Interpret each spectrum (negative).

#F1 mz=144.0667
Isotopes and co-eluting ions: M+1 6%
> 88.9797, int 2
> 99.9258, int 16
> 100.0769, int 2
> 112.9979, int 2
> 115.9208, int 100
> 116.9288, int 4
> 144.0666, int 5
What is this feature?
Best ion formula, uncertain: C6H10NO3-. A better scan would help confirm this. Much of the strong signal is not assigned to this ion. tR 7.1 min. CE 57.

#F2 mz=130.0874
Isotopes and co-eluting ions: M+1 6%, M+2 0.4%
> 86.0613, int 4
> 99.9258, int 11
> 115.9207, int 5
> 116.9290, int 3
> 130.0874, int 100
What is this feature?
The ion is C6H12NO2-. A better scan would help confirm this. tR 7.1 min. CE 57.

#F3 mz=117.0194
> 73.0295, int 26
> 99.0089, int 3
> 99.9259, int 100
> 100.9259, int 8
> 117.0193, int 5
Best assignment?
[M-H]- of C4H6O4, probably Succinic acid, O=C(O)CCC(=O)O. The spectrum may be mixed. tR 7.2 min. CE 57.

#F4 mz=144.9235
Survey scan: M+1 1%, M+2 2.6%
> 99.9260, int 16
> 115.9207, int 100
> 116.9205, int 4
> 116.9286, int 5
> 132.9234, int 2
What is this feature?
Reads as inorganic or metal-containing ion. tR 7.1 min. CE 57.

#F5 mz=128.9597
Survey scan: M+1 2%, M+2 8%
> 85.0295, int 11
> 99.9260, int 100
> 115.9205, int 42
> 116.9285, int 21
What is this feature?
Reads as inorganic or metal-containing ion. tR 7.2 min. CE 57.

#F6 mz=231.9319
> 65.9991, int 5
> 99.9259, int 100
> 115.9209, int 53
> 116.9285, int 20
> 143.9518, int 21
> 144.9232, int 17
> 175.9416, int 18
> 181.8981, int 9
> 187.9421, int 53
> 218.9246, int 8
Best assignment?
Reads as inorganic or metal-containing ion. tR 7.2 min. CE 57.

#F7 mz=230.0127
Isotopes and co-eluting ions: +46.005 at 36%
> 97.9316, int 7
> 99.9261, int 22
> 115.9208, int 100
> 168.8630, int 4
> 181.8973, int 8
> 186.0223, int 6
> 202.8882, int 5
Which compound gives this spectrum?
Reads as inorganic or metal-containing ion. tR 7.2 min. CE 57.

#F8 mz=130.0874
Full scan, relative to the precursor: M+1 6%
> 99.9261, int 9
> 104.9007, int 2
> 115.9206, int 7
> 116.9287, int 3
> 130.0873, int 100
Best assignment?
Best ion formula, uncertain: C6H12NO2-. A better scan would help confirm this. tR 7.1 min. CE 57.

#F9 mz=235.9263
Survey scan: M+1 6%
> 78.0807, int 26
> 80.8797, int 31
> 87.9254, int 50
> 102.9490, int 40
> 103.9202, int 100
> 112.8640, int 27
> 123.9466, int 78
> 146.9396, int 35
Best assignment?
Reads as inorganic or metal-containing ion. tR 7.0 min. CE 57.

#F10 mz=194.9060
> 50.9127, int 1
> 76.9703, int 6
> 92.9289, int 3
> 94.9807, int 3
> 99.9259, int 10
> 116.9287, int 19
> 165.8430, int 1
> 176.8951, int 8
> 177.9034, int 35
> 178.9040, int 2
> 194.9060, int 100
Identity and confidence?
Reads as inorganic or metal-containing ion. tR 7.2 min. CE 57.

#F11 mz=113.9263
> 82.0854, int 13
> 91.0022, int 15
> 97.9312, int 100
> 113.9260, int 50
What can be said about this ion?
Reads as inorganic or metal-containing ion. tR 7.2 min. CE 57.

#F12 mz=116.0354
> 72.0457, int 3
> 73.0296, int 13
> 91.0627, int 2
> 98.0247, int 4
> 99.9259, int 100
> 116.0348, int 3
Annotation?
Main product ions: 98.0247 C4H4NO2-, 73.0296 C3H5O2-. The ion is C4H6NO3-. Much of the strong signal is not assigned to this ion. The spectrum may be mixed. tR 7.2 min. CE 57.

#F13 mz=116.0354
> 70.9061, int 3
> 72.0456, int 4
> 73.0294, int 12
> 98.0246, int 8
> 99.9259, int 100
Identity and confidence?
Main product ions: 98.0246 C4H4NO2-, 73.0294 C3H5O2-, 72.0456 C3H6NO-. The ion is C4H6NO3-. Much of the strong signal is not assigned to this ion. The spectrum may be mixed. tR 7.1 min. CE 57.

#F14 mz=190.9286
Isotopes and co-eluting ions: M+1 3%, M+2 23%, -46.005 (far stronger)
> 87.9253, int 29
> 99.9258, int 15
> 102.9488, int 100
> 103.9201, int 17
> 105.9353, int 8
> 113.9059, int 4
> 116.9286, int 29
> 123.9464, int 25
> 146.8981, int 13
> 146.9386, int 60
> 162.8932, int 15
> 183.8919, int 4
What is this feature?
Reads as inorganic or metal-containing ion. tR 7.2 min. CE 57.

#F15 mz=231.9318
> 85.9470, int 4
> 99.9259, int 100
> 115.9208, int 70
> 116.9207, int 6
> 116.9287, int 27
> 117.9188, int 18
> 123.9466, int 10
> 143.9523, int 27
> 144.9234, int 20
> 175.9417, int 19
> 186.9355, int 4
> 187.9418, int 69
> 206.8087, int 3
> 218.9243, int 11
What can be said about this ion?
Reads as inorganic or metal-containing ion. tR 7.1 min. CE 57.

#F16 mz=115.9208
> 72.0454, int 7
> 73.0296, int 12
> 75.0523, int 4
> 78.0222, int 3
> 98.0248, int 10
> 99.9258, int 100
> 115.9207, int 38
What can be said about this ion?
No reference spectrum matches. Formula: undetermined. tR 7.1 min. CE 57.

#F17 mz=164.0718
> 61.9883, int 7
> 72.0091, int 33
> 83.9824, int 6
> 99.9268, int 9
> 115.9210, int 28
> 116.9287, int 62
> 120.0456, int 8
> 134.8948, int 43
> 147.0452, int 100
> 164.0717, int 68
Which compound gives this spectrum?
Fragments: 147.0452 C9H7O2-, 120.0456 C7H6NO-, 72.0091 C2H2NO2-. [M-H]- of C9H11NO2, probably Phenylalanine, NC(Cc1ccccc1)C(=O)O. The spectrum may be mixed. tR 7.2 min. CE 57.

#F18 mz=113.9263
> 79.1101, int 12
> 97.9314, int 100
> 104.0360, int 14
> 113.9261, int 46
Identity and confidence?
Reads as inorganic or metal-containing ion. A better scan would help confirm this. tR 7.2 min. CE 57.

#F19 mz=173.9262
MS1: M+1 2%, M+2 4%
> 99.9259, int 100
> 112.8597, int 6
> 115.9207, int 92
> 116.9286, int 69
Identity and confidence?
Reads as metal adduct ion. tR 7.0 min. CE 57.

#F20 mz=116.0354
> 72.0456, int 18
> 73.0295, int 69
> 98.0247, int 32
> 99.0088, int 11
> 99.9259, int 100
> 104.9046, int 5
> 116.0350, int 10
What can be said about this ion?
Peaks explained: 98.0247 C4H4NO2-, 73.0295 C3H5O2-, 72.0456 C3H6NO-. The ion is C4H6NO3-. The spectrum may be mixed. tR 7.1 min. CE 57.

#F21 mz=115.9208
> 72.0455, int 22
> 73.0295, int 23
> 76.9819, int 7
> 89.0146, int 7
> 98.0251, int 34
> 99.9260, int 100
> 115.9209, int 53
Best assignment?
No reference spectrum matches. Formula: undetermined. tR 7.1 min. CE 57.

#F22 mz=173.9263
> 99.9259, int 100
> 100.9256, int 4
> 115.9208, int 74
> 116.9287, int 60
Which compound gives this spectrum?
Reads as metal adduct ion. tR 7.1 min. CE 57.

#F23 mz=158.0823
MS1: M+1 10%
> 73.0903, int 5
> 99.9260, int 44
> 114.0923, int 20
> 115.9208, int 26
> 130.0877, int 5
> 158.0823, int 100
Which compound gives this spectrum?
Assigned ions: 130.0877 C6H12NO2-, 114.0923 C6H12NO-. Best ion formula, uncertain: C7H12NO3-. tR 7.2 min. CE 57.

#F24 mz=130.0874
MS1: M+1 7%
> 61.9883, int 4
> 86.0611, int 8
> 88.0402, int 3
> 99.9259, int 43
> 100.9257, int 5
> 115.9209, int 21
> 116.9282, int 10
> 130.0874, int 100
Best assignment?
Assigned ions: 88.0402 C3H6NO2-, 86.0611 C4H8NO-. Best ion formula, uncertain: C6H12NO2-. tR 7.2 min. CE 57.

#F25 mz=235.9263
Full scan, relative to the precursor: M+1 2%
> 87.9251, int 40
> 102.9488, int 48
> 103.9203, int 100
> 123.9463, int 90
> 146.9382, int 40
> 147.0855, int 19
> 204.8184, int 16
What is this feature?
Reads as inorganic or metal-containing ion. tR 7.2 min. CE 57.

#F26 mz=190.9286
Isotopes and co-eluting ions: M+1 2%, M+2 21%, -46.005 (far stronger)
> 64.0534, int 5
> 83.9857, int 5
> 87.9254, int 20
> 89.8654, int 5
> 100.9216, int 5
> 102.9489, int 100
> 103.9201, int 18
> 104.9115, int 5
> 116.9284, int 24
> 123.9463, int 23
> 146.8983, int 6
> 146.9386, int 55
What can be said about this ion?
Reads as inorganic or metal-containing ion. tR 7.1 min. CE 57.

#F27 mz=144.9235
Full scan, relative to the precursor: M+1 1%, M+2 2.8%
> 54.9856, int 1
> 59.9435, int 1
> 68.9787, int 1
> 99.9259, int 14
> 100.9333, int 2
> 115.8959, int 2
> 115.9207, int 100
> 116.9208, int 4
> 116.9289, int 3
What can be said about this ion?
Reads as inorganic or metal-containing ion. tR 7.2 min. CE 57.

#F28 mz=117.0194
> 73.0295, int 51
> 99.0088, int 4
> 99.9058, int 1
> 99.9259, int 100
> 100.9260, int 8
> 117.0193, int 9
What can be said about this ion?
[M-H]- of C4H6O4, probably Succinic acid, O=C(O)CCC(=O)O. The spectrum may be mixed. tR 7.1 min. CE 57.

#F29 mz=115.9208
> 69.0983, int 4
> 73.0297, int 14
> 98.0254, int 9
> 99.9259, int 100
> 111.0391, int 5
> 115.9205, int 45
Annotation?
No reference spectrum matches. Formula: undetermined. tR 7.2 min. CE 57.

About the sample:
Species named by the depositors: Eggerthella lenta
MS platform: Thermo Q Exactive HF hybrid Orbitrap
Sample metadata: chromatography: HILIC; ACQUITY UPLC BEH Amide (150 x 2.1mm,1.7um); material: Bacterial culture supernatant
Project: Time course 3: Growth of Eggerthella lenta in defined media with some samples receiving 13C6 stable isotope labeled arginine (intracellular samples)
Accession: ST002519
